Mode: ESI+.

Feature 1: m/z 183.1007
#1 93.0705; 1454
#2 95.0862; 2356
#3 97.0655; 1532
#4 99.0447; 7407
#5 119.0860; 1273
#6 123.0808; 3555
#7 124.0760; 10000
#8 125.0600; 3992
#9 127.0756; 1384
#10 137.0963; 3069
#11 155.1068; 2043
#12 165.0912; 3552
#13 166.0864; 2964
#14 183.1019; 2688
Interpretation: The ion is C10H15O3+. Retention time: 164 s.
Peaks:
  m/z 183.1019 C10H15O3+ precursor
  m/z 165.0912 C10H13O2+ (H2O lost)
  m/z 155.1068 C9H15O2+ (CO lost)
  m/z 137.0963 C9H13O+ (CH2O2 lost)
  m/z 127.0756 C7H11O2+ (C3H4O lost)
  m/z 125.0600 C7H9O2+ (C3H6O lost)
  m/z 123.0808 C8H11O+ (C2H4O2 lost)
  m/z 119.0860 C9H11+ (CH2O2 + H2O lost)
  m/z 99.0447 C5H7O2+ (C5H8O lost)
  m/z 97.0655 C6H9O+ (C4H6O2 lost)
  m/z 95.0862 C7H11+ (C3H4O3 lost)
  m/z 93.0705 C7H9+ (C3H6O3 lost)

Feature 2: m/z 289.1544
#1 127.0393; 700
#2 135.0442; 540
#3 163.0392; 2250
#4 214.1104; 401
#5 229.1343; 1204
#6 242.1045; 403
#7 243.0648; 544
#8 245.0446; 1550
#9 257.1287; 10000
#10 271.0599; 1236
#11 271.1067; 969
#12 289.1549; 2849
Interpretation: Likely formula C16H20N2O3 ([M+H]+, ion C16H21N2O3+). Retention time: 167 s.
Peaks:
  m/z 289.1549 C16H21N2O3+ precursor
  m/z 257.1287 C15H17N2O2+ (CH4O lost)
  m/z 229.1343 C14H17N2O+ (C2H4O2 lost)
  m/z 163.0392 C9H7O3+ (C7H14N2 lost)
  m/z 135.0442 C8H7O2+ (C8H14N2O lost)
  m/z 127.0393 C6H7O3+ (C10H14N2 lost)
Chance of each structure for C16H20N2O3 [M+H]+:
  COC(=O)c1ccc(C)cc1C1=NC(C)(C(C)C)C(=O)N1 0.28
  Rollipyrrole, C=CC1=C(C)C(=O)NC1(C=C1NC(=O)C(CC)=C1C)OC 0.05
  Imazamethabenz methyl (meta), COC(=O)c1cc(C)ccc1C1=NC(C)(C(C)C)C(=O)N1 0.04
  CCC1=C(C)C(=O)NC1=Cc1[nH]c(C)c(C(=O)OC)c1C 0.04
  other 0.59

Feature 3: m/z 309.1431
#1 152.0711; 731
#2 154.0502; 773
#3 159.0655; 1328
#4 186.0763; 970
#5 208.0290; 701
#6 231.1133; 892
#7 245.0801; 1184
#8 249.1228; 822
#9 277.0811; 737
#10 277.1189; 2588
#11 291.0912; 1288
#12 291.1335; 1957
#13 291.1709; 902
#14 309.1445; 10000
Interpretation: Ion formula probably C15H21N2O5+. A better scan would help confirm this. Retention time: 168 s.
Peaks:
  m/z 309.1445 C15H21N2O5+ precursor
  m/z 277.1189 C14H17N2O4+ (CH4O lost)
  m/z 231.1133 C13H15N2O2+ (C2H6O3 lost)
  m/z 186.0763 C8H12NO4+ (C7H9NO lost)
  m/z 159.0655 C7H11O4+ (C8H10N2O lost)
  m/z 154.0502 C7H8NO3+ (C8H13NO2 lost)
  m/z 152.0711 C8H10NO2+ (C7H11NO3 lost)

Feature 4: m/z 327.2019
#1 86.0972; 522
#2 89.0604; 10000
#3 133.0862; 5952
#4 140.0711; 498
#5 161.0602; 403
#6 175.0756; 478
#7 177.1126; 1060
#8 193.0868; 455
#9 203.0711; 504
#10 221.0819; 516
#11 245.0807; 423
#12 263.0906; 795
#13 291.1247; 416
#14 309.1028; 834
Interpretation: [M+H]+ of C14H30O8; a weak lead is heptaethylene glycol, OCCOCCOCCOCCOCCOCCOCCO or something close to it. Retention time: 169 s.
Peaks:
  m/z 177.1126 C8H17O4+ (C6H14O4 lost)
  m/z 175.0756 C11H11O2+ (C3H20O6 lost)
  m/z 161.0602 C10H9O2+ (C4H22O6 lost)
  m/z 133.0862 C6H13O3+ (C8H18O5 lost)
  m/z 89.0604 C4H9O2+
Chance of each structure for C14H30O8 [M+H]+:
  heptaethylene glycol, OCCOCCOCCOCCOCCOCCOCCO 0.13
  other 0.87

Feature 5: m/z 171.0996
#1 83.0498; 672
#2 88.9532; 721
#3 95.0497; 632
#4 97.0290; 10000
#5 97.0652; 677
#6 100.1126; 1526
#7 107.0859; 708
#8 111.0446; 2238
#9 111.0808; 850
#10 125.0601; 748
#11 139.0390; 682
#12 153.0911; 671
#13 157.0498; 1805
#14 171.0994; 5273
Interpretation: By mass alone: 125.0601 C7H9O2+, 111.0446 C6H7O2+, 97.0652 C6H9O+, 97.0290 C5H5O2+, 95.0497 C6H7O+. Retention time: 170 s.

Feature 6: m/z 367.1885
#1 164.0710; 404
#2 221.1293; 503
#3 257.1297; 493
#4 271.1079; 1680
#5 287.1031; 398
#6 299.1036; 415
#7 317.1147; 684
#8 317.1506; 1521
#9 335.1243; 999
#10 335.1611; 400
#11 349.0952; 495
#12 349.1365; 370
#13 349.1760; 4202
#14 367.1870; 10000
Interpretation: Ion formula probably C18H27N2O6+. Retention time: 172 s.
Peaks:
  m/z 367.1870 C18H27N2O6+ precursor
  m/z 349.1760 C18H25N2O5+ (H2O lost)
  m/z 335.1611 C17H23N2O5+ (CH4O lost)
  m/z 317.1506 C17H21N2O4+ (CH6O2 lost)
  m/z 287.1031 C15H15N2O4+ (C3H12O2 lost)
  m/z 271.1079 C15H15N2O3+ (C3H12O3 lost)
  m/z 257.1297 C15H17N2O2+ (C3H10O4 lost)
  m/z 221.1293 C12H17N2O2+ (C6H10O4 lost)
  m/z 164.0710 C9H10NO2+

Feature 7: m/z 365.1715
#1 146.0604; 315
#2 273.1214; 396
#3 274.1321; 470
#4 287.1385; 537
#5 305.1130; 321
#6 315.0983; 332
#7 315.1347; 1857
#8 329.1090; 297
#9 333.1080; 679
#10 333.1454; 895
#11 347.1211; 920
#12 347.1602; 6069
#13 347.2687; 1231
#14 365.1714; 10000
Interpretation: The ion is C18H25N2O6+. A better scan would help confirm this. Retention time: 172 s.
Peaks:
  m/z 365.1714 C18H25N2O6+ precursor
  m/z 347.1602 C18H23N2O5+ (H2O lost)
  m/z 333.1454 C17H21N2O5+ (CH4O lost)
  m/z 315.1347 C17H19N2O4+ (CH6O2 lost)
  m/z 305.1130 C15H17N2O5+ (C3H8O lost)
  m/z 146.0604 C9H8NO+

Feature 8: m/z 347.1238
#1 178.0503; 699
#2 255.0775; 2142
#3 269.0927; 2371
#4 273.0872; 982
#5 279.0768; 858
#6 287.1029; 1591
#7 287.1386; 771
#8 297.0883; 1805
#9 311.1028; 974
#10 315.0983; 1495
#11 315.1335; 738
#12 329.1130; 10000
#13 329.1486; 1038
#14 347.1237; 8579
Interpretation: Ion formula probably C17H19N2O6+. Retention time: 176 s.
Peaks:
  m/z 347.1237 C17H19N2O6+ precursor
  m/z 329.1130 C17H17N2O5+ (H2O lost)
  m/z 315.0983 C16H15N2O5+ (CH4O lost)
  m/z 311.1028 C17H15N2O4+ (2 H2O lost)
  m/z 297.0883 C16H13N2O4+ (CH6O2 lost)
  m/z 287.1029 C15H15N2O4+ (C2H4O2 lost)
  m/z 279.0768 C16H11N2O3+ (CH8O3 lost)
  m/z 273.0872 C14H13N2O4+ (C3H6O2 lost)
  m/z 269.0927 C15H13N2O3+ (C2H6O3 lost)
  m/z 255.0775 C14H11N2O3+ (C3H8O3 lost)
  m/z 178.0503 C9H8NO3+ (C8H11NO3 lost)

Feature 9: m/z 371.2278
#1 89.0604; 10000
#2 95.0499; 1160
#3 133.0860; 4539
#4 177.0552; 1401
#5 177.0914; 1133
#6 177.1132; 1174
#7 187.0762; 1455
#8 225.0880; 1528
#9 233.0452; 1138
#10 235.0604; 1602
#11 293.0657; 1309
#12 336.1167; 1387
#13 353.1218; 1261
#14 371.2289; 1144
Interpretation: By mass alone: 95.0499 C6H7O+, 89.0604 C4H9O2+. Tentative formulas, best first: C16H35O9+ (score 0.47, explains 56%). Retention time: 177 s.

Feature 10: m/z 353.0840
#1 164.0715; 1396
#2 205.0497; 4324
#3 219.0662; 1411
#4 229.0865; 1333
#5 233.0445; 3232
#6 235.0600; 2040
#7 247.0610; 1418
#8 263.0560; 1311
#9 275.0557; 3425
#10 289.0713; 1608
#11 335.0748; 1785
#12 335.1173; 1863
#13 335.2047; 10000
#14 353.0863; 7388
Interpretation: The ion is C14H18NaO9+. A better scan would help confirm this. Retention time: 178 s.

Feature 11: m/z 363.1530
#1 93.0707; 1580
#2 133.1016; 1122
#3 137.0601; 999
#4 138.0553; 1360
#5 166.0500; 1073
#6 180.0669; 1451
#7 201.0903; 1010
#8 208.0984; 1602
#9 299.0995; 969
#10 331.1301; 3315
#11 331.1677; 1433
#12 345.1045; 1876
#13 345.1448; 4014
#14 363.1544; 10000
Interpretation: By mass alone: 138.0553 C7H8NO2+, 133.1016 C10H13+, 93.0707 C7H9+. Retention time: 181 s.

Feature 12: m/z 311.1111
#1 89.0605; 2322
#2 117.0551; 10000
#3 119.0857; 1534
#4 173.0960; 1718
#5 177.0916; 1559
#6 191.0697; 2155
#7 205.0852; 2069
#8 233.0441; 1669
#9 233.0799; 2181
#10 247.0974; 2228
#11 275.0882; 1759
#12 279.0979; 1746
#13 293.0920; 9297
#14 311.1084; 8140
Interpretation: By mass alone: 119.0857 C9H11+, 117.0551 C5H9O3+, 89.0605 C4H9O2+. Retention time: 181 s.

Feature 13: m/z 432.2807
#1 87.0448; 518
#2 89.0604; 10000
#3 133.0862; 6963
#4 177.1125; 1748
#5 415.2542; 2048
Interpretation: [M+NH4]+ of C18H38O10, probably Nonaethylene glycol, OCCOCCOCCOCCOCCOCCOCCOCCOCCO. Retention time: 182 s.
Peaks:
  m/z 415.2542 C18H39O10+ (NH3 lost)
  m/z 177.1125 C8H17O4+ (piece *CCOCCOCCOCCO)
  m/z 133.0862 C6H13O3+ (piece *CCOCCOCCO)
  m/z 89.0604 C4H9O2+ (piece *CCOCCO)
  m/z 87.0448 C4H7O2+
Chance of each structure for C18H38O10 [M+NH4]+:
  Nonaethylene glycol, OCCOCCOCCOCCOCCOCCOCCOCCOCCO 0.87
  other 0.13

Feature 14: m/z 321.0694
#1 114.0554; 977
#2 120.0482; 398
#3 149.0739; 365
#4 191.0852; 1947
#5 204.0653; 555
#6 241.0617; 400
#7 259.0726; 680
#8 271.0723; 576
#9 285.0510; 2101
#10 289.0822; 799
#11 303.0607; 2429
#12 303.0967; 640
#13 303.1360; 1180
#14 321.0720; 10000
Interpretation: Mass differences fit H2O to 303.0607. By mass alone: 114.0554 C5H8NO2+. Retention time: 182 s.

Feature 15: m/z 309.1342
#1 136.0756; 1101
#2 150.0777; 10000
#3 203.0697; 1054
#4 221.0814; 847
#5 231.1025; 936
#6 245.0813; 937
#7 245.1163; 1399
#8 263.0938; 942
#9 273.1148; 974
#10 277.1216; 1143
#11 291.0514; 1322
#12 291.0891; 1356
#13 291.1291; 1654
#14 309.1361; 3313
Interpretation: Ion formula probably C16H21O6+. Much of the strong signal is not assigned to this ion. Retention time: 183 s.

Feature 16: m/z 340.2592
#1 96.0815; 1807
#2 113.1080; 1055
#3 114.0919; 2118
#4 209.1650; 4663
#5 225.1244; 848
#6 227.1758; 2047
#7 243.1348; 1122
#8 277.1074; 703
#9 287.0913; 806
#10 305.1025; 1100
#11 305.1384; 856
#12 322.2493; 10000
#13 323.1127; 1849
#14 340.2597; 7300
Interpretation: [M+H]+ of C18H33N3O3; best candidate, uncertain: O=C1CCCCCNC(=O)CCCCCNC(=O)CCCCCN1. Retention time: 184 s.
Peaks:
  m/z 340.2597 C18H34N3O3+ precursor
  m/z 322.2493 C18H32N3O2+ (H2O lost)
  m/z 227.1758 C12H23N2O2+ (C6H11NO lost)
  m/z 225.1244 C11H17N2O3+ (C7H17N lost)
  m/z 209.1650 C12H21N2O+ (C6H13NO2 lost)
  m/z 114.0919 C6H12NO+
  m/z 113.1080 C6H13N2+
  m/z 96.0815 C6H10N+
Chance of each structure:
  O=C1CCCCCNC(=O)CCCCCNC(=O)CCCCCN1 as [M+H]+ 0.65
  6-[6-(6-aminohexanoylamino)hexanoylamino]hexanoic acid, NCCCCCC(=O)NCCCCCC(=O)NCCCCCC(=O)O as [M+H-H2O]+ 0.03
  other 0.32

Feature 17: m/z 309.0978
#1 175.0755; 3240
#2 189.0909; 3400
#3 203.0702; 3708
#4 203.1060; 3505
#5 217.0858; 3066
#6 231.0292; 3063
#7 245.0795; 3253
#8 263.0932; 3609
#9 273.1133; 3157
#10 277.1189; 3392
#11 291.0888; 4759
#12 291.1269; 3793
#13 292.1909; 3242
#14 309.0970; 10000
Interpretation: Ion formula probably C15H17O7+. A better scan would help confirm this. Retention time: 184 s.
Peaks:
  m/z 309.0970 C15H17O7+ precursor
  m/z 263.0932 C14H15O5+ (CH2O2 lost)
  m/z 231.0292 C12H7O5+ (C3H10O2 lost)
  m/z 217.0858 C13H13O3+ (C2H4O4 lost)
  m/z 203.0702 C12H11O3+ (C3H6O4 lost)
  m/z 189.0909 C12H13O2+ (C3H4O5 lost)
  m/z 175.0755 C11H11O2+ (C4H6O5 lost)
Chance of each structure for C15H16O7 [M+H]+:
  CC(C)(O)C(O)C(O)c1cc2oc(=O)ccc2c(C=O)c1O (in silico) 0.10
  CC1C(=O)C=C2C13CC(OC(=O)C3O)C1(O)C(=O)OCC21C 0.03
  other 0.87

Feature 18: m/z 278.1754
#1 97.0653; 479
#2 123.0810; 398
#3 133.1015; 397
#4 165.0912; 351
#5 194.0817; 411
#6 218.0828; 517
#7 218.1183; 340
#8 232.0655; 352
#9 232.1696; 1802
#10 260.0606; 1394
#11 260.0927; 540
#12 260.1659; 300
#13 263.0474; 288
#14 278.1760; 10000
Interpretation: The ion is C16H24NO3+. A better scan would help confirm this. Retention time: 185 s.

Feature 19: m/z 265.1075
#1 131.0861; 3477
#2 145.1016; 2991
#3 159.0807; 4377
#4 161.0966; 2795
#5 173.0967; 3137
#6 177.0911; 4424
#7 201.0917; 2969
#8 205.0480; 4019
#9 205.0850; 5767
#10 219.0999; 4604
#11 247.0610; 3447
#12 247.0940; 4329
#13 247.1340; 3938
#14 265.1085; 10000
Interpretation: The ion is C14H17O5+. Retention time: 192 s.
Peaks:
  m/z 265.1085 C14H17O5+ precursor
  m/z 201.0917 C13H13O2+ (CH2O2 + H2O lost)
  m/z 177.0911 C11H13O2+ (C3H4O3 lost)
  m/z 173.0967 C12H13O+ (C2H4O4 lost)
  m/z 161.0966 C11H13O+ (C3H4O4 lost)
  m/z 159.0807 C11H11O+ (C3H6O4 lost)
  m/z 145.1016 C11H13+ (C3H4O5 lost)
  m/z 131.0861 C10H11+ (C4H6O5 lost)

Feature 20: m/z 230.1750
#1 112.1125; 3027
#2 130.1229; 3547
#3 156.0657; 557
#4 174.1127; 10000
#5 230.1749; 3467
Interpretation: [M+H]+ of C12H23NO3, probably Icaridin, CCC(C)OC(=O)N1CCCCC1CCO. Likely class: Piperidines. Retention time: 193 s.
Peaks:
  m/z 230.1749 C12H24NO3+ precursor
  m/z 174.1127 C8H16NO3+ (piece *OC(=O)N1CCCCC1CCO)
  m/z 130.1229 C7H16NO+ (piece *N1CCCCC1CCO)
  m/z 112.1125 C7H14N+ (C5H10O3 lost)
Chance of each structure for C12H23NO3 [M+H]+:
  Icaridin, CCC(C)OC(=O)N1CCCCC1CCO 0.81
  other 0.19

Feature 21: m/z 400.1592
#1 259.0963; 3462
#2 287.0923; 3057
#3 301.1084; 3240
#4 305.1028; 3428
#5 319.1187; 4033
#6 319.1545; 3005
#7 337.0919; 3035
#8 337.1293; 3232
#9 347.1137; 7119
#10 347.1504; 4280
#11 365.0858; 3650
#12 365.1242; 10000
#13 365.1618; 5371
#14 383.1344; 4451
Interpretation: Likely formula C18H22O9 ([M+NH4]+, ion C18H26NO9+). A better scan would help confirm this. Retention time: 193 s.
Peaks:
  m/z 383.1344 C18H23O9+ (NH3 lost)
  m/z 365.1242 C18H21O8+ (H2O + NH3 lost)
  m/z 347.1137 C18H19O7+ (2 H2O + NH3 lost)
  m/z 337.1293 C17H21O7+ (CH5NO2 lost)
  m/z 337.0919 C16H17O8+ (C2H9NO lost)
  m/z 319.1187 C17H19O6+ (CH7NO3 lost)
  m/z 305.1028 C16H17O6+ (C2H9NO3 lost)
  m/z 301.1084 C17H17O5+ (CH9NO4 lost)
  m/z 287.0923 C16H15O5+ (C2H11NO4 lost)

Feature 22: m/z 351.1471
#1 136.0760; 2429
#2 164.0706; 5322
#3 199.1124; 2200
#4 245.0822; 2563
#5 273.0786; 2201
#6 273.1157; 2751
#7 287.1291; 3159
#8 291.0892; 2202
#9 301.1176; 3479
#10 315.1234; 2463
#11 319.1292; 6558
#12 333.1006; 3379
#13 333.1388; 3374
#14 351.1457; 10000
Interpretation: Mass differences fit H2O to 333.1388. By mass alone: 136.0760 C8H10NO+. Retention time: 194 s.

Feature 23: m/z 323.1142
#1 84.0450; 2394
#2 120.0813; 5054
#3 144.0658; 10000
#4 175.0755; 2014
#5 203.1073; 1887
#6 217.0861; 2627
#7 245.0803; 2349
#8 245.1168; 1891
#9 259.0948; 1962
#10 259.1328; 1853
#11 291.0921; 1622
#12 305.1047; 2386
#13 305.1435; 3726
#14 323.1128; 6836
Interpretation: Mass differences fit H2O to 305.1047. By mass alone: 144.0658 C6H10NO3+, 120.0813 C8H10N+, 84.0450 C4H6NO+. Retention time: 195 s.

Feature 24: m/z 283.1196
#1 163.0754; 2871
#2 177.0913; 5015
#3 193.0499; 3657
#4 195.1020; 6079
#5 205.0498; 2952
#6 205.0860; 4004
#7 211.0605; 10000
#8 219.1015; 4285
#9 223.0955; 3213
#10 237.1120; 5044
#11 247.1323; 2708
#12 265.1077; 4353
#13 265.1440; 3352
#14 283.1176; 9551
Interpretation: Unknown. Retention time: 195 s.

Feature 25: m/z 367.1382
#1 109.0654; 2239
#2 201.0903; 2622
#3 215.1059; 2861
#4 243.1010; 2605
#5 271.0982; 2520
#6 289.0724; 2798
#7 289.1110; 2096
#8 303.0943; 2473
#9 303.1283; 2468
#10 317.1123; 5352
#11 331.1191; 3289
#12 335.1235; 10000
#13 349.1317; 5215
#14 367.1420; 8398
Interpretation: Likely formula C18H22O8 ([M+H]+, ion C18H23O8+). Retention time: 198 s.
Peaks:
  m/z 367.1420 C18H23O8+ precursor
  m/z 331.1191 C18H19O6+ (2 H2O lost)
  m/z 289.0724 C15H13O6+ (C3H10O2 lost)
  m/z 271.0982 C16H15O4+ (C2H8O4 lost)
  m/z 109.0654 C7H9O+

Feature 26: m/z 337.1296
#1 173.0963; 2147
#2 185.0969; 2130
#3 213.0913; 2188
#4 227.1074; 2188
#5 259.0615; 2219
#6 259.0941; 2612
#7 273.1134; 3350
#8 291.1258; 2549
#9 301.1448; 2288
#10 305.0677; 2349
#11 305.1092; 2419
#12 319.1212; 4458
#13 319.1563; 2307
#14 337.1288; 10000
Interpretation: The ion is C17H21O7+. A better scan would help confirm this. Retention time: 200 s.
Peaks:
  m/z 337.1288 C17H21O7+ precursor
  m/z 273.1134 C16H17O4+ (CH2O2 + H2O lost)
  m/z 259.0615 C14H11O5+ (C3H10O2 lost)
  m/z 227.1074 C15H15O2+ (C2H6O5 lost)
  m/z 213.0913 C14H13O2+ (C3H8O5 lost)
  m/z 185.0969 C13H13O+ (C4H8O6 lost)
  m/z 173.0963 C12H13O+ (C5H8O6 lost)

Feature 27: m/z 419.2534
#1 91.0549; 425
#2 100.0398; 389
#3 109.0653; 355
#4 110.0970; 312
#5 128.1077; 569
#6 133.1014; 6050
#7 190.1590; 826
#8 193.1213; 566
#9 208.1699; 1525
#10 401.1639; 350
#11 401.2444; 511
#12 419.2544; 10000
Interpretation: Tentative formulas, best first: C23H35N2O5+ (score 0.66, explains 84%). If right, neutral C23H34N2O5, [M+H]+. Assuming C23H35N2O5+: fragments: 401.2444 C23H33N2O4+, 208.1699 C13H22NO+, 190.1590 C13H20N+, 133.1014 C10H13+, 128.1077 C7H14NO+, 110.0970 C7H12N+, 109.0653 C7H9O+, 100.0398 C4H6NO2+, 91.0549 C7H7+. Retention time: 201 s.

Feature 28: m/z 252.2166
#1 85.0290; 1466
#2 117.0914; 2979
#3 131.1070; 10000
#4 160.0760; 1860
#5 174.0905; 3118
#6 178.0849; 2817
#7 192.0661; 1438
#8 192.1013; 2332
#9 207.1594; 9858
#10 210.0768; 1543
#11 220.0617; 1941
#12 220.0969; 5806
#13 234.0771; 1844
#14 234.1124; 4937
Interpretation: Ion formula probably C12H30NO4+. A better scan would help confirm this. Retention time: 202 s.

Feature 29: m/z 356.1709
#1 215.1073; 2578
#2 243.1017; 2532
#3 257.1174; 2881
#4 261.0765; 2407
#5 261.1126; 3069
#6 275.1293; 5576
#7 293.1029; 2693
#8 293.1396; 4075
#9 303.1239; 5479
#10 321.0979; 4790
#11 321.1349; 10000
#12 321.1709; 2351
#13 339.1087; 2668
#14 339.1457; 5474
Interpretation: Likely calcium adduct ion: CaC13H32O8+. Retention time: 204 s.

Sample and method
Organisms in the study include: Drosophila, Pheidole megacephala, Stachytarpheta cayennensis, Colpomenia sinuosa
Instrument: Q Exactive
Sample: extract: methanol (100%); material: seawater dissolved organic matter; method: C18 reverse phase, positive mode, Q Exactive; latitude and longitude as deposited: 21.62 N, 158.01 W
Dataset: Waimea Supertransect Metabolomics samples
